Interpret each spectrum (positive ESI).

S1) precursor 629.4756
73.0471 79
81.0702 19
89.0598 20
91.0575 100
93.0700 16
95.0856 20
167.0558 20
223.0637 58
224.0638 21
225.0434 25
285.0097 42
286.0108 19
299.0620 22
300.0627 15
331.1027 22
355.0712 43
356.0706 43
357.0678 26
Composition C37H66NaO6+; not identified further. This ion alone may not settle the call. Some main peaks are unassigned, so the spectrum may be mixed. Elutes at 7.2 min.

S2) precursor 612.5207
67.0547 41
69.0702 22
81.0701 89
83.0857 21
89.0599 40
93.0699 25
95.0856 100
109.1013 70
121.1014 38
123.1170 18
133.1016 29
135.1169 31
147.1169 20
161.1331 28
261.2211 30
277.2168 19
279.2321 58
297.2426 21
Peaks explained: 95.0856 C7H11+, 81.0701 C6H9+. Ion formula probably C36H70NO6+. Elutes at 7.0 min.

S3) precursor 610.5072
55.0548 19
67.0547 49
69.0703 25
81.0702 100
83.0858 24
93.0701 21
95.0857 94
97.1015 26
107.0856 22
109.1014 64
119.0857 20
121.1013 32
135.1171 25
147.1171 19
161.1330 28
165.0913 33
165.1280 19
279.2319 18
A weak lead: FA 36:4;O4, C36H64O6, [M+NH4]+. Elutes at 7.4 min.

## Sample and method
Species: Mus musculus
Acquired on: Q Exactive
Sample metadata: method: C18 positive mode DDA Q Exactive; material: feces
Dataset: Maternal Infant Mouse Antibiotics
Tags: antibiotics, milk
Repository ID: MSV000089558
